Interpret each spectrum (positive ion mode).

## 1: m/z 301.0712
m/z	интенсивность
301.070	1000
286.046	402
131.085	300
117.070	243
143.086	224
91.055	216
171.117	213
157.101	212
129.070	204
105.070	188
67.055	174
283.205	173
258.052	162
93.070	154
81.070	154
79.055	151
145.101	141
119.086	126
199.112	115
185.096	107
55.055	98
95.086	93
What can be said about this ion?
Composition C16H13O6+; not identified further. Elutes at 2.6 min.

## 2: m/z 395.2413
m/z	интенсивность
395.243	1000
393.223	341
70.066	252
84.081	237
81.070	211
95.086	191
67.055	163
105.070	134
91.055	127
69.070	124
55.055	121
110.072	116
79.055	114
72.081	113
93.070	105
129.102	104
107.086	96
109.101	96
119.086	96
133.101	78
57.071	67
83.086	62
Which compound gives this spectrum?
Low-mass fragments fit 133.101 C10H13+, 119.086 C9H11+, 109.101 C8H13+, 107.086 C8H11+, 105.070 C8H9+, 95.086 C7H11+, 93.070 C7H9+, 91.055 C7H7+, 84.081 C5H10N+, 83.086 C6H11+, 81.070 C6H9+, 79.055 C6H7+, 72.081 C4H10N+, 70.066 C4H8N+, 69.070 C5H9+, 67.055 C5H7+, 57.071 C4H9+, 55.055 C4H7+. Elutes at 2.7 min.

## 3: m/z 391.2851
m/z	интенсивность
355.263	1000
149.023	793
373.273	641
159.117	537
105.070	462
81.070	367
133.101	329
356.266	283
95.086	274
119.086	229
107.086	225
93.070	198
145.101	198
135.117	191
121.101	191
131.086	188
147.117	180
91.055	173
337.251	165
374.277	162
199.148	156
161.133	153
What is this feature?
Likely formula C24H38O4 ([M+H]+, ion C24H39O4+). Class: Steroids and steroid derivatives. Estimated probability 0.78. Elutes at 2.7 min.
Peak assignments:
  81.070 C6H9+
  91.055 C7H7+
  93.070 C7H9+
  95.086 C7H11+
  105.070 C8H9+
  107.086 C8H11+
  119.086 C9H11+
  121.101 C9H13+
  131.086 C10H11+
  133.101 C10H13+
  135.117 C10H15+
  145.101 C11H13+
  147.117 C11H15+
  149.023 C8H5O3+
  159.117 C12H15+
  161.133 C12H17+
  199.148 C15H19+ (C9H20O4 lost)
  355.263 C24H35O2+ (2 H2O lost)
Ranked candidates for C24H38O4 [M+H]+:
  CC(CCC(=O)O)C1CCC2C3CC(=O)C4CC(O)CCC4(C)C3CCC12C (9%)
  3beta,7beta-Dihydroxychol-5-en-24-oic Acid, CC(CCC(=O)O)C1CCC2C3C(O)C=C4CC(O)CCC4(C)C3CCC12C (5%)
  none of these (86%)

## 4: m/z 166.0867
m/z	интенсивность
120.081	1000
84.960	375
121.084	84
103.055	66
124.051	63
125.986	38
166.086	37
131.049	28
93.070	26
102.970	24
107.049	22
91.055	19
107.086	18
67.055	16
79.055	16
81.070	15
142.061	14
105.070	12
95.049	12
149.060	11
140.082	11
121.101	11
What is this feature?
Tentatively Phenylalanine, NC(Cc1ccccc1)C(=O)O (C9H11NO2, [M+H]+). Estimated probability 0.56. Elutes at 2.7 min.
Peak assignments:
  103.055 C8H7+ (CH5NO2 lost)
  120.081 C8H10N+ (CH2O2 lost)
  166.086 precursor
Ranked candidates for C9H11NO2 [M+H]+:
  Phenylalanine, NC(Cc1ccccc1)C(=O)O (56%)
  none of these (44%)

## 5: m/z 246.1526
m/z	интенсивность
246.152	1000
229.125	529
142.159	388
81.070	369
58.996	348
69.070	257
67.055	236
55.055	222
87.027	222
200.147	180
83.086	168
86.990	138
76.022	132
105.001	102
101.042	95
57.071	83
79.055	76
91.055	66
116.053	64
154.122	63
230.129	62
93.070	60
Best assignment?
Tentatively 2-octyl-1,3-thiazolidine-4-carboxylic acid, CCCCCCCCC1NC(C(=O)O)CS1 (C12H23NO2S, [M+H]+). Estimated probability 0.69. Elutes at 2.6 min.
Peak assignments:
  55.055 C4H7+ (C8H17NO2S lost)
  57.071 C4H9+ (C8H15NO2S lost)
  58.996 C2H3S+ (C10H21NO2 lost)
  67.055 C5H7+ (C7H17NO2S lost)
  69.070 C5H9+ (C7H15NO2S lost)
  76.022 C2H6NS+ (C10H18O2 lost)
  79.055 C6H7+ (C6H17NO2S lost)
  81.070 C6H9+ (C6H15NO2S lost)
  83.086 C6H11+ (C6H13NO2S lost)
  86.990 C3H3OS+ (C9H21NO lost)
  87.027 C4H7S+ (C8H17NO2 lost)
  91.055 C7H7+ (C5H17NO2S lost)
  93.070 C7H9+ (C5H15NO2S lost)
  101.042 C5H9S+ (C7H15NO2 lost)
  105.001 C3H5O2S+ (C9H19N lost)
  116.053 C5H10NS+ (C7H14O2 lost)
  142.159 C9H20N+ (C3H4O2S lost)
  154.122 C9H16NO+ (C3H8OS lost)
  200.147 C11H22NS+ (CH2O2 lost)
  229.125 C12H21O2S+ (NH3 lost)
  246.152 precursor
Ranked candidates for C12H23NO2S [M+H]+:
  2-octyl-1,3-thiazolidine-4-carboxylic acid, CCCCCCCCC1NC(C(=O)O)CS1 (69%)
  none of these (31%)

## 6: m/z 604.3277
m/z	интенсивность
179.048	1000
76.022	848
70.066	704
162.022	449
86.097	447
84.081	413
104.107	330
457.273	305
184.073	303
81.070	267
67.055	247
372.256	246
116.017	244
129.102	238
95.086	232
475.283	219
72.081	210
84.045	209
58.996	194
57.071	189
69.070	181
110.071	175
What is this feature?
Low-mass fragments fit 110.071 C5H8N3+, 104.107 C5H14NO+, 95.086 C7H11+, 86.097 C5H12N+, 84.081 C5H10N+, 84.045 C4H6NO+, 81.070 C6H9+, 72.081 C4H10N+, 70.066 C4H8N+, 69.070 C5H9+, 67.055 C5H7+, 57.071 C4H9+. Elutes at 2.7 min.

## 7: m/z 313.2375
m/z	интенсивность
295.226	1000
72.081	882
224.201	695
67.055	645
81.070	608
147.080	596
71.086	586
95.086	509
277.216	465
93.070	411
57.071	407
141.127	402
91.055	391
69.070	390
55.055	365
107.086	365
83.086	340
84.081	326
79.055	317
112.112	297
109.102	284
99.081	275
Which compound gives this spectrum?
Precursor loses 2 H2O to 277.216. Low-mass fragments fit 112.112 C7H14N+, 109.102 C8H13+, 107.086 C8H11+, 99.081 C6H11O+, 95.086 C7H11+, 93.070 C7H9+, 91.055 C7H7+, 84.081 C5H10N+, 83.086 C6H11+, 81.070 C6H9+, 79.055 C6H7+, 72.081 C4H10N+, 71.086 C5H11+, 69.070 C5H9+, 67.055 C5H7+, 57.071 C4H9+, 55.055 C4H7+. Elutes at 2.7 min.

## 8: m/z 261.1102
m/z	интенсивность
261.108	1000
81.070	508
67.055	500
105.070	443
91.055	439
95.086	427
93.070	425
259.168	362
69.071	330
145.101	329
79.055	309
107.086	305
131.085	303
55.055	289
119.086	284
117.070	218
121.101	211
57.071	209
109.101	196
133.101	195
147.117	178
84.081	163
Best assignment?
Low-mass fragments fit 147.117 C11H15+, 145.101 C11H13+, 133.101 C10H13+, 131.085 C10H11+, 121.101 C9H13+, 119.086 C9H11+, 117.070 C9H9+, 109.101 C8H13+, 107.086 C8H11+, 105.070 C8H9+, 95.086 C7H11+, 93.070 C7H9+, 91.055 C7H7+, 84.081 C5H10N+, 81.070 C6H9+, 79.055 C6H7+, 69.071 C5H9+, 67.055 C5H7+, 57.071 C4H9+, 55.055 C4H7+. Elutes at 2.7 min.

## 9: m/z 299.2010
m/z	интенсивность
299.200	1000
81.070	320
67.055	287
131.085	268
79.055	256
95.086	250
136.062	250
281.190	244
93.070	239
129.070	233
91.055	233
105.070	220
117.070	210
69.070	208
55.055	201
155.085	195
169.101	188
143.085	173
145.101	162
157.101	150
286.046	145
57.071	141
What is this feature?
Low-mass fragments fit 169.101 C13H13+, 157.101 C12H13+, 155.085 C12H11+, 145.101 C11H13+, 143.085 C11H11+, 131.085 C10H11+, 129.070 C10H9+, 117.070 C9H9+, 105.070 C8H9+, 95.086 C7H11+, 93.070 C7H9+, 91.055 C7H7+, 81.070 C6H9+, 79.055 C6H7+, 69.070 C5H9+, 67.055 C5H7+, 57.071 C4H9+, 55.055 C4H7+. Elutes at 2.6 min.

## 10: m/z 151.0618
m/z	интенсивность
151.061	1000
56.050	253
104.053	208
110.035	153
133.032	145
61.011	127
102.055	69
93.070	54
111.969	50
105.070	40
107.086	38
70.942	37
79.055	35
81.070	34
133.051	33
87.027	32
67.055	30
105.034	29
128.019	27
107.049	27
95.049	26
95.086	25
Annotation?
Composition C6H7N4O+; not identified further. Elutes at 2.6 min.

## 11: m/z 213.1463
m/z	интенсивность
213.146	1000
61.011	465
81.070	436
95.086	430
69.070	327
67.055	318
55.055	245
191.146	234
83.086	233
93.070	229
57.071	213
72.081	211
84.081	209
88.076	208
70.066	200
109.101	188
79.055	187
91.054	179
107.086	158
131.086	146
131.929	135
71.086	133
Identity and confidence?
Low-mass fragments fit 71.086 C5H11+, 57.071 C4H9+. Elutes at 2.7 min.

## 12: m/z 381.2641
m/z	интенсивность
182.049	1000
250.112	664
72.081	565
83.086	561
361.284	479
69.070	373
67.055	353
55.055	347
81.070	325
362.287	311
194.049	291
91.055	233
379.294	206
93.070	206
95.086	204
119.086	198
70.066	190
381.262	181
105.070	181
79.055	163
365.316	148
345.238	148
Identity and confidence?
Low-mass fragments fit 119.086 C9H11+, 105.070 C8H9+, 95.086 C7H11+, 93.070 C7H9+, 91.055 C7H7+, 83.086 C6H11+, 81.070 C6H9+, 79.055 C6H7+, 72.081 C4H10N+, 70.066 C4H8N+, 69.070 C5H9+, 67.055 C5H7+, 55.055 C4H7+. Elutes at 2.6 min.

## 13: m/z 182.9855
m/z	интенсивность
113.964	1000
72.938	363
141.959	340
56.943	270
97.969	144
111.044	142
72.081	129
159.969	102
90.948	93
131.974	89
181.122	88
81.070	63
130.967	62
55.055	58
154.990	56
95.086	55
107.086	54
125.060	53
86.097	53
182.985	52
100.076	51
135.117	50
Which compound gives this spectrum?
Likely inorganic or metal-containing ion. Estimated probability 0.80. Elutes at 2.7 min.

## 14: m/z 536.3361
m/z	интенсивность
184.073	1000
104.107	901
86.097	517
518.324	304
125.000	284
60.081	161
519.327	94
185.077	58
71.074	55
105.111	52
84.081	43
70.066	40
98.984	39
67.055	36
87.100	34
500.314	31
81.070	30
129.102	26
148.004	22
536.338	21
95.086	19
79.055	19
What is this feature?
Likely formula C26H50NO8P ([M+H]+, ion C26H51NO8P+). Class: Glycerophospholipids. Estimated probability 0.97. Elutes at 2.7 min.
Peak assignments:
  60.081 C3H10N+
  70.066 C4H8N+
  84.081 C5H10N+
  86.097 C5H12N+
  104.107 C5H14NO+
  125.000 C2H6O4P+
  184.073 C5H15NO4P+
  518.324 C26H49NO7P+ (H2O lost)
  536.338 precursor

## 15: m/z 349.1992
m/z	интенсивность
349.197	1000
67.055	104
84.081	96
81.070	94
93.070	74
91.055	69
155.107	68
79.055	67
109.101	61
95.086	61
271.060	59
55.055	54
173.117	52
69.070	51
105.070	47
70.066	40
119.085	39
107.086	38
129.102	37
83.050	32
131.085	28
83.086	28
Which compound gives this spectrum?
Low-mass fragments fit 131.085 C10H11+, 119.085 C9H11+, 109.101 C8H13+, 107.086 C8H11+, 105.070 C8H9+, 95.086 C7H11+, 93.070 C7H9+, 91.055 C7H7+, 84.081 C5H10N+, 83.086 C6H11+, 83.050 C5H7O+, 81.070 C6H9+, 79.055 C6H7+, 70.066 C4H8N+, 69.070 C5H9+, 67.055 C5H7+, 55.055 C4H7+. Elutes at 2.6 min.

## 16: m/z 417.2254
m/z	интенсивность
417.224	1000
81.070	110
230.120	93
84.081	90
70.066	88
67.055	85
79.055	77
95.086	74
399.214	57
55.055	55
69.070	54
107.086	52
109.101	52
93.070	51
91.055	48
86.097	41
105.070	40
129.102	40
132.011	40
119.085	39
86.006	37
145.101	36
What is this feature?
Low-mass fragments fit 145.101 C11H13+, 119.085 C9H11+, 109.101 C8H13+, 107.086 C8H11+, 105.070 C8H9+, 95.086 C7H11+, 93.070 C7H9+, 91.055 C7H7+, 86.097 C5H12N+, 84.081 C5H10N+, 81.070 C6H9+, 79.055 C6H7+, 70.066 C4H8N+, 69.070 C5H9+, 67.055 C5H7+, 55.055 C4H7+. Elutes at 2.6 min.

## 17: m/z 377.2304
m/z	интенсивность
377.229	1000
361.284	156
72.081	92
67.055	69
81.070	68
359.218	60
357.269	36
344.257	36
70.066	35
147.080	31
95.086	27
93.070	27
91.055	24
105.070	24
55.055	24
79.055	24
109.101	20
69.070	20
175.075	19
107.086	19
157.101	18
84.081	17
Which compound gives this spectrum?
Low-mass fragments fit 157.101 C12H13+, 109.101 C8H13+, 107.086 C8H11+, 105.070 C8H9+, 95.086 C7H11+, 93.070 C7H9+, 91.055 C7H7+, 84.081 C5H10N+, 81.070 C6H9+, 79.055 C6H7+, 72.081 C4H10N+, 70.066 C4H8N+, 69.070 C5H9+, 67.055 C5H7+, 55.055 C4H7+. Elutes at 2.6 min.

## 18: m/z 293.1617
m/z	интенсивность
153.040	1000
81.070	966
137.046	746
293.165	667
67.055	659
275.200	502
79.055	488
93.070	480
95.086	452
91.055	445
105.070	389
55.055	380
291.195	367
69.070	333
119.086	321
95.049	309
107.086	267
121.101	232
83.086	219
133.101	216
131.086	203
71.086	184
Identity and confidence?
Candidate ion formulas, none certain: C14H21N4O3+ (score 0.16, explains 90%). Low-mass fragments fit 133.101 C10H13+, 131.086 C10H11+, 121.101 C9H13+, 119.086 C9H11+, 107.086 C8H11+, 105.070 C8H9+, 95.086 C7H11+, 95.049 C6H7O+, 93.070 C7H9+, 91.055 C7H7+, 83.086 C6H11+, 81.070 C6H9+, 79.055 C6H7+, 71.086 C5H11+, 69.070 C5H9+, 67.055 C5H7+, 55.055 C4H7+. Elutes at 2.6 min.

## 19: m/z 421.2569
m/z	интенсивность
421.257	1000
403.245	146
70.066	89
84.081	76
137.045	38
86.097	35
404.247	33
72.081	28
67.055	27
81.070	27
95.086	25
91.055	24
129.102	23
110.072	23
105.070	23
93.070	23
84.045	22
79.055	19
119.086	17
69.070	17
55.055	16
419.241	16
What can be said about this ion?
Candidate ion formulas, none certain: C19H37N2O8+ (score 0.09, explains 91%). Low-mass fragments fit 119.086 C9H11+, 105.070 C8H9+, 95.086 C7H11+, 93.070 C7H9+, 91.055 C7H7+, 86.097 C5H12N+, 84.081 C5H10N+, 84.045 C4H6NO+, 81.070 C6H9+, 79.055 C6H7+, 72.081 C4H10N+, 70.066 C4H8N+, 69.070 C5H9+, 67.055 C5H7+, 55.055 C4H7+. Elutes at 2.6 min.

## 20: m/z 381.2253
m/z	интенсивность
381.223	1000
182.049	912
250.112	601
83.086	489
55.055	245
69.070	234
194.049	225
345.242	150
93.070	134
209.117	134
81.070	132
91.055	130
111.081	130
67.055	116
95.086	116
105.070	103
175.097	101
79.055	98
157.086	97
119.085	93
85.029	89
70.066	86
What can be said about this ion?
Low-mass fragments fit 119.085 C9H11+, 105.070 C8H9+, 95.086 C7H11+, 93.070 C7H9+, 91.055 C7H7+, 85.029 C4H5O2+, 83.086 C6H11+, 81.070 C6H9+, 79.055 C6H7+, 70.066 C4H8N+, 69.070 C5H9+, 67.055 C5H7+, 55.055 C4H7+. Elutes at 2.6 min.

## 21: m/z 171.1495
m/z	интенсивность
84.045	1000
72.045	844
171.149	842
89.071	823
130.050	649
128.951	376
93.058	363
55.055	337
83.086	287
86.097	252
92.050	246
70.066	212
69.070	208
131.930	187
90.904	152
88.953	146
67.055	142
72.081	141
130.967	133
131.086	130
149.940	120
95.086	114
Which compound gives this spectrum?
Tentative composition C9H19N2O+. Estimated probability 0.57. Elutes at 2.7 min.
Peak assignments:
  55.055 C4H7+ (C5H12N2O lost)
  67.055 C5H7+ (C4H12N2O lost)
  69.070 C5H9+ (C4H10N2O lost)
  70.066 C4H8N+ (C5H11NO lost)
  72.045 C3H6NO+ (C6H13N lost)
  72.081 C4H10N+ (C5H9NO lost)
  83.086 C6H11+ (C3H8N2O lost)
  84.045 C4H6NO+ (C5H13N lost)
  86.097 C5H12N+ (C4H7NO lost)
  89.071 C3H9N2O+ (C6H10 lost)
  92.050 C6H6N+ (C3H13NO lost)
  93.058 C6H7N+•
  95.086 C7H11+ (C2H8N2O lost)
  171.149 precursor

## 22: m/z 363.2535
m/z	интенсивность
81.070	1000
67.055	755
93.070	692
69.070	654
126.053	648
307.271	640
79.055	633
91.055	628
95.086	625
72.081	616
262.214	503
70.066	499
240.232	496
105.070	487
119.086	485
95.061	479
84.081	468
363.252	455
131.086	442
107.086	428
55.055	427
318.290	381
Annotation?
Low-mass fragments fit 131.086 C10H11+, 119.086 C9H11+, 107.086 C8H11+, 105.070 C8H9+, 95.086 C7H11+, 95.061 C5H7N2+, 93.070 C7H9+, 91.055 C7H7+, 84.081 C5H10N+, 81.070 C6H9+, 79.055 C6H7+, 72.081 C4H10N+, 70.066 C4H8N+, 69.070 C5H9+, 67.055 C5H7+, 55.055 C4H7+. Elutes at 2.7 min.

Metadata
Organism or sample type: Mus musculus
Instrument: Q Exactive Plus
Health: uninfected
Treatment: none (uninfected)
Time: 10 days of treatment
Material: large intestine tissue
Intestine segment position: A
Dataset: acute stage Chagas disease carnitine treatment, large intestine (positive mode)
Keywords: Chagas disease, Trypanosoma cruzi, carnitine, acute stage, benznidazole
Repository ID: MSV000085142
